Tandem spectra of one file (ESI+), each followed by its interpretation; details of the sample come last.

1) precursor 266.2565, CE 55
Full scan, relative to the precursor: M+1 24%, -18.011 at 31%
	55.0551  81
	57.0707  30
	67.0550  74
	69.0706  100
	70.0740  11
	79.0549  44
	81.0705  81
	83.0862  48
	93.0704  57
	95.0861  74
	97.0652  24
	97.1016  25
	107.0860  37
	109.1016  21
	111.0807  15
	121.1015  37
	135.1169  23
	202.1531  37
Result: A weak lead: FA 18:1, C18H34O2, [M+H-H2O]+. The selected precursor is its M+1 isotope peak. (p = 0.69). RT 752 s.

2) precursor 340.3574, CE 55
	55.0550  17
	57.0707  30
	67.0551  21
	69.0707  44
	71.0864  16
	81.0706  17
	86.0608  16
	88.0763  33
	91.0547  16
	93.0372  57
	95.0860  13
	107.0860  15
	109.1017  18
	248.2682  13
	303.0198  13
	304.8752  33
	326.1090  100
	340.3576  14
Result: Fragments with one fitting formula: 109.1017 C8H13+, 107.0860 C8H11+, 95.0860 C7H11+, 91.0547 C7H7+, 88.0763 C4H10NO+, 86.0608 C4H8NO+, 81.0706 C6H9+. RT 739 s.

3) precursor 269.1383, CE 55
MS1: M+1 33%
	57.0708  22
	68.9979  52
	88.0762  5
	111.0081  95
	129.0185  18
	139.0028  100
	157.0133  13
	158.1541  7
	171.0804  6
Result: Likely formula C14H20O5 ([M+H]+, ion C14H21O5+). Likely class: Furans. (p = 0.87). RT 736 s.
Annotated peaks: 171.0804 C12H11O+ | 157.0133 C6H5O5+ | 129.0185 C5H5O4+ | 111.0081 C5H3O3+ | 68.9979 C3HO2+ | 57.0708 C4H9+

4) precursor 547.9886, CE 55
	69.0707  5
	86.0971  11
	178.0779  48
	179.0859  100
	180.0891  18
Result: Fragments with one fitting formula: 86.0971 C5H12N+. The spectrum may be mixed. RT 724 s.

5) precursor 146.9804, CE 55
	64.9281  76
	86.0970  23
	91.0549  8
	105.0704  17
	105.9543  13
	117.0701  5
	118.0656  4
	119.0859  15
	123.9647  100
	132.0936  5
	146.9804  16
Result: Likely inorganic or metal-containing ion. (p = 0.80). RT 729 s.

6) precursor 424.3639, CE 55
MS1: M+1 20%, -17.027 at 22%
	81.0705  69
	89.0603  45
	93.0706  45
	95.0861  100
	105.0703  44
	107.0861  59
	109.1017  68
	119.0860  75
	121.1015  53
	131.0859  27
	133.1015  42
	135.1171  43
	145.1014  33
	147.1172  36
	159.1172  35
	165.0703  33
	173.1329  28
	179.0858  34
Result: Fragments with one fitting formula: 173.1329 C13H17+, 159.1172 C12H15+, 147.1172 C11H15+, 145.1014 C11H13+, 135.1171 C10H15+, 133.1015 C10H13+, 131.0859 C10H11+, 121.1015 C9H13+, 119.0860 C9H11+, 109.1017 C8H13+, 107.0861 C8H11+, 105.0703 C8H9+, 95.0861 C7H11+, 93.0706 C7H9+, 89.0603 C4H9O2+, 81.0705 C6H9+. RT 756 s.

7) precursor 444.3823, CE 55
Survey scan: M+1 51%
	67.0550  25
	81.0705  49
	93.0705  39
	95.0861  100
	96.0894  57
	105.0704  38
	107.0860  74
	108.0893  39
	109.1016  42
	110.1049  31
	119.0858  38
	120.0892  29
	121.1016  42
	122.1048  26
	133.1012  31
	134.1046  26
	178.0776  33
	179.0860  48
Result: Fragments with one fitting formula: 133.1012 C10H13+, 121.1016 C9H13+, 119.0858 C9H11+, 109.1016 C8H13+, 107.0860 C8H11+, 105.0704 C8H9+, 95.0861 C7H11+, 93.0705 C7H9+, 81.0705 C6H9+. RT 732 s.

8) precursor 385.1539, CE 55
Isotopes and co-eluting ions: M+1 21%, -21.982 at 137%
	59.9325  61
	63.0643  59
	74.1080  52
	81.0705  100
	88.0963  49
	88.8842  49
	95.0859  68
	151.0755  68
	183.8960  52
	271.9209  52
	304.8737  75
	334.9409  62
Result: Ion formula C20H27NaO4P+; adduct and structure open. Another ion of the same compound would help confirm this. Some main peaks are unassigned, so the spectrum may be mixed. RT 762 s.

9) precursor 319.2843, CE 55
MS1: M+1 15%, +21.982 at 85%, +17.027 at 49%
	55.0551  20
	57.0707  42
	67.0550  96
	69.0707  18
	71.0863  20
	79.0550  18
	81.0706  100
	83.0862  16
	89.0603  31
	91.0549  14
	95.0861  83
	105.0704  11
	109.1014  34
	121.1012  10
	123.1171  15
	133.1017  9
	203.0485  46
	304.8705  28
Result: Likely formula C18H38O4 ([M+H]+, ion C18H39O4+). (p = 0.89). RT 757 s.
Annotated peaks: 133.1017 C10H13+ | 123.1171 C9H15+ | 121.1012 C9H13+ | 109.1014 C8H13+ | 105.0704 C8H9+ | 95.0861 C7H11+ | 91.0549 C7H7+ | 83.0862 C6H11+ | 81.0706 C6H9+ | 79.0550 C6H7+ | 71.0863 C5H11+ | 69.0707 C5H9+ | 67.0550 C5H7+ | 57.0707 C4H9+ | 55.0551 C4H7+

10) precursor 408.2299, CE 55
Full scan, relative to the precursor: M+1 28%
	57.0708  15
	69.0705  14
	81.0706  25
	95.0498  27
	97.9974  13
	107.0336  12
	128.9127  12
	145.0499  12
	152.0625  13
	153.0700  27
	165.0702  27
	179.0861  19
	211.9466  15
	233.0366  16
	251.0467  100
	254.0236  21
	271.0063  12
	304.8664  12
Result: Tentatively Isodecyl diphenyl phosphate, CC(C)CCCCCCCOP(=O)(Oc1ccccc1)Oc1ccccc1 (C22H31O4P, [M+NH4]+). Likely class: Organic phosphoric acids and derivatives. (p = 0.51). RT 762 s.
Annotated peaks: 251.0467 C12H12O4P+ | 179.0861 C14H11+ | 165.0702 C13H9+ | 153.0700 C12H9+ | 95.0498 C6H7O+ | 81.0706 C6H9+ | 69.0705 C5H9+ | 57.0708 C4H9+
Possible structures for C22H31O4P [M+NH4]+ (probability): Isodecyl diphenyl phosphate, CC(C)CCCCCCCOP(=O)(Oc1ccccc1)Oc1ccccc1 0.51 | 3,7-dimethyloctyl diphenyl phosphate, CC(C)CCCC(C)CCOP(=O)(Oc1ccccc1)Oc1ccccc1 0.09 | decyl diphenyl phosphate, CCCCCCCCCCOP(=O)(Oc1ccccc1)Oc1ccccc1 0.05 | none of these 0.35

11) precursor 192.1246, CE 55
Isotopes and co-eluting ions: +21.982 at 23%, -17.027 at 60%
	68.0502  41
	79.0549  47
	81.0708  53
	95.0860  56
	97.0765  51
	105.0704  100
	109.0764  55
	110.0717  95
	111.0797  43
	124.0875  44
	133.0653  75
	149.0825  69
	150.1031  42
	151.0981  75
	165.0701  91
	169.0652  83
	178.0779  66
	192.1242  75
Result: Ion formula probably C9H14N5+. (p = 0.76). RT 761 s.
Annotated peaks: 192.1242 precursor | 151.0981 C7H11N4+ | 150.1031 C8H12N3+ | 149.0825 C7H9N4+ | 124.0875 C6H10N3+ | 110.0717 C5H8N3+ | 109.0764 C6H9N2+ | 97.0765 C5H9N2+ | 81.0708 C6H9+ | 79.0549 C6H7+ | 68.0502 C4H6N+

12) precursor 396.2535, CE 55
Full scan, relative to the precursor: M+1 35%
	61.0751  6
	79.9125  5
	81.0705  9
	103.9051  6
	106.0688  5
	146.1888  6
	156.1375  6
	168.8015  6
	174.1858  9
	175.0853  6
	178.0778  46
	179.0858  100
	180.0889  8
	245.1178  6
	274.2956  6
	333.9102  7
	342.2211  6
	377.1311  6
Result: Fragments with one fitting formula: 174.1858 C10H24NO+, 81.0705 C6H9+. RT 754 s.

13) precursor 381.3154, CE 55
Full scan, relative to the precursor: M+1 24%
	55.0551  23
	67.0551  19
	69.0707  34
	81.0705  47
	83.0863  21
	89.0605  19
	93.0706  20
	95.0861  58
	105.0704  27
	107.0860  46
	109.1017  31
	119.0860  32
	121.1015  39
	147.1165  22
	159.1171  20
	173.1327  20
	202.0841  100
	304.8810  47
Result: Ion formula probably C27H41O+. The call may need more than this one scan. (p = 0.67). RT 755 s.
Annotated peaks: 173.1327 C13H17+ | 159.1171 C12H15+ | 147.1165 C11H15+ | 121.1015 C9H13+ | 119.0860 C9H11+ | 109.1017 C8H13+ | 107.0860 C8H11+ | 105.0704 C8H9+ | 95.0861 C7H11+ | 93.0706 C7H9+ | 83.0863 C6H11+ | 81.0705 C6H9+ | 69.0707 C5H9+ | 67.0551 C5H7+ | 55.0551 C4H7+

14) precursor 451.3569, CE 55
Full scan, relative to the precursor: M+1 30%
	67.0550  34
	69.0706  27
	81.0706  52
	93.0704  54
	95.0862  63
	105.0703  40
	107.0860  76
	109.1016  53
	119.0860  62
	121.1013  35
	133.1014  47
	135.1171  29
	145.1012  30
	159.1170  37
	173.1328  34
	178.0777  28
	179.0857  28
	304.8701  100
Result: Ion formula probably C31H47O2+. (p = 0.69). RT 761 s.
Annotated peaks: 179.0857 C14H11+ | 178.0777 C14H10+• | 173.1328 C13H17+ | 159.1170 C12H15+ | 145.1012 C11H13+ | 135.1171 C10H15+ | 133.1014 C10H13+ | 121.1013 C9H13+ | 119.0860 C9H11+ | 109.1016 C8H13+ | 107.0860 C8H11+ | 105.0703 C8H9+ | 95.0862 C7H11+ | 93.0704 C7H9+ | 81.0706 C6H9+ | 69.0706 C5H9+ | 67.0550 C5H7+

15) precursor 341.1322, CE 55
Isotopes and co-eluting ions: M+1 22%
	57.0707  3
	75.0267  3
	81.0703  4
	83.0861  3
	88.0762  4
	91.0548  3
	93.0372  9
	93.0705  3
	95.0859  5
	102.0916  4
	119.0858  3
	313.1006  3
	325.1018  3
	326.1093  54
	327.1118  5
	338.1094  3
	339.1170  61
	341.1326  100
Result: Ranked ion formulas (unconfirmed): C19H21N2O2S+ (score 0.62, explains 89%). The first would be C19H20N2O2S as [M+H]+. If C19H21N2O2S+: assigned ions: 325.1018 C18H17N2O2S+, 119.0858 C9H11+, 102.0916 C5H12NO+, 95.0859 C7H11+, 93.0705 C7H9+, 93.0372 C3H9OS+, 91.0548 C7H7+, 88.0762 C4H10NO+, 83.0861 C6H11+, 81.0703 C6H9+, 75.0267 C3H7S+, 57.0707 C4H9+. RT 731 s.

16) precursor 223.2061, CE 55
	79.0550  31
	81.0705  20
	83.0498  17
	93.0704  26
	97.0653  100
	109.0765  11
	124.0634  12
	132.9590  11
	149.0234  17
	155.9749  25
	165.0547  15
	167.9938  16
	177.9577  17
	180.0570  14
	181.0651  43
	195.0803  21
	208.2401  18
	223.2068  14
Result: Fragments with one fitting formula: 97.0653 C6H9O+, 93.0704 C7H9+, 83.0498 C5H7O+, 81.0705 C6H9+. The spectrum may be mixed. RT 767 s.

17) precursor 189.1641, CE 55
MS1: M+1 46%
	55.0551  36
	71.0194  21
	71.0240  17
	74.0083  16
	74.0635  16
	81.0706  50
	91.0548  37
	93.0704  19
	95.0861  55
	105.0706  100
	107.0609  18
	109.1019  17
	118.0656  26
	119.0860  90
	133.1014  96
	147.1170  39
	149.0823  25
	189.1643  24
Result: The ion at 95.0861 would be the monomer if this is a proton-bound dimer. Mass differences fit C3H6 to 147.1170, C4H8 to 133.1014. Fragments with one fitting formula: 147.1170 C11H15+, 133.1014 C10H13+, 119.0860 C9H11+, 109.1019 C8H13+, 105.0706 C8H9+, 95.0861 C7H11+, 93.0704 C7H9+, 91.0548 C7H7+, 81.0706 C6H9+. RT 736 s.

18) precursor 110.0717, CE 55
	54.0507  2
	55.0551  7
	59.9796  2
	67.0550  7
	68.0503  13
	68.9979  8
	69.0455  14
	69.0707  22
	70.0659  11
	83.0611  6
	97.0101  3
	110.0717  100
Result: Ion formula C5H8N3+; adduct and structure open. (p = 1.00) The spectrum may be mixed. RT 747 s.
Annotated peaks: 110.0717 precursor | 83.0611 C4H7N2+ | 70.0659 C4H8N+ | 69.0455 C3H5N2+ | 68.0503 C4H6N+ | 55.0551 C4H7+

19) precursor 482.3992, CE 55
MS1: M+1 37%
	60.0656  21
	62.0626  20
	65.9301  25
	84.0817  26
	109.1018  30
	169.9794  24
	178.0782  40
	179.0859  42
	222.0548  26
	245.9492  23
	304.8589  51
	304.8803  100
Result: Ion formula probably C32H52NO2+. Another ion of the same compound would help confirm this. Some main peaks are unassigned, so the spectrum may be mixed. RT 729 s.

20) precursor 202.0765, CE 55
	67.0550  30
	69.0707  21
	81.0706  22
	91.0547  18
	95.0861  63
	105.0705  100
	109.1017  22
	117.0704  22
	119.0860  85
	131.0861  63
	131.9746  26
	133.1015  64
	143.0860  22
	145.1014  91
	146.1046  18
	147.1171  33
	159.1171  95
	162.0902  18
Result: Fragments with one fitting formula: 95.0861 C7H11+, 91.0547 C7H7+, 81.0706 C6H9+. RT 730 s.

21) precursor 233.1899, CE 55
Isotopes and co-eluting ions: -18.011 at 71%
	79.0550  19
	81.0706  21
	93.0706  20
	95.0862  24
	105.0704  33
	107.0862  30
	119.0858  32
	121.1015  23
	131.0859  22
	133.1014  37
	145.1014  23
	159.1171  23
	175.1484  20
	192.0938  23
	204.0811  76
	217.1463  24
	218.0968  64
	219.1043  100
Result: Likely formula C16H24O ([M+H]+, ion C16H25O+). (p = 0.74). RT 728 s.
Annotated peaks: 175.1484 C13H19+ | 159.1171 C12H15+ | 145.1014 C11H13+ | 133.1014 C10H13+ | 131.0859 C10H11+ | 121.1015 C9H13+ | 119.0858 C9H11+ | 107.0862 C8H11+ | 105.0704 C8H9+ | 95.0862 C7H11+ | 93.0706 C7H9+ | 81.0706 C6H9+ | 79.0550 C6H7+

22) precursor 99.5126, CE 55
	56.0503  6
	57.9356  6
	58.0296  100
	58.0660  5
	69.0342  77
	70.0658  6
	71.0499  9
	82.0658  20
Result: Unknown. The spectrum may be mixed. RT 732 s.

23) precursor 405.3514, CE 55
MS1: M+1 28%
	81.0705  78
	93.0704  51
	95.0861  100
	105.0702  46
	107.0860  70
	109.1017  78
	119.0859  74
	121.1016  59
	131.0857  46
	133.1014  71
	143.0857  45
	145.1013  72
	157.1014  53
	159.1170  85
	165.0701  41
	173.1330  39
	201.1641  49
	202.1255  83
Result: Ion formula probably C30H45+. (p = 0.89). RT 727 s.
Annotated peaks: 201.1641 C15H21+ | 173.1330 C13H17+ | 165.0701 C13H9+ | 159.1170 C12H15+ | 157.1014 C12H13+ | 145.1013 C11H13+ | 143.0857 C11H11+ | 133.1014 C10H13+ | 131.0857 C10H11+ | 121.1016 C9H13+ | 119.0859 C9H11+ | 109.1017 C8H13+ | 107.0860 C8H11+ | 105.0702 C8H9+ | 95.0861 C7H11+ | 93.0704 C7H9+ | 81.0705 C6H9+

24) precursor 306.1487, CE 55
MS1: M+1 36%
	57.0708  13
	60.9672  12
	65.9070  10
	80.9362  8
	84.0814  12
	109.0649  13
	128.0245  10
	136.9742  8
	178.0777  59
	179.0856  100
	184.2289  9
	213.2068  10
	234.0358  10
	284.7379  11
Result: Fragments with one fitting formula: 109.0649 C7H9O+, 84.0814 C5H10N+. RT 764 s.

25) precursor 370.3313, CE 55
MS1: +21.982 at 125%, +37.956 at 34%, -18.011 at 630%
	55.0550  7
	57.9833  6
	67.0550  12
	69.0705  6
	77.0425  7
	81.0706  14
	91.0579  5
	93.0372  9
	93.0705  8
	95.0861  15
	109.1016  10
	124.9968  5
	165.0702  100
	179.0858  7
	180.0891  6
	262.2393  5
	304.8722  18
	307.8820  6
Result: Ion formula probably C22H44NO3+. RT 748 s.

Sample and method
Source: Bacteroides thetaiotaomicron
Mass spectrometer: Thermo Q-Exactive HF
Time: 24 h
Material: microbial cells
Treatment: 13C-labelled inulin tracer
Strain: ATCC 29148
Method: Fmoc-derivatization-LC-HRMS
This injection: sample source: Bacteroides thetaiotaomicron cells
Title: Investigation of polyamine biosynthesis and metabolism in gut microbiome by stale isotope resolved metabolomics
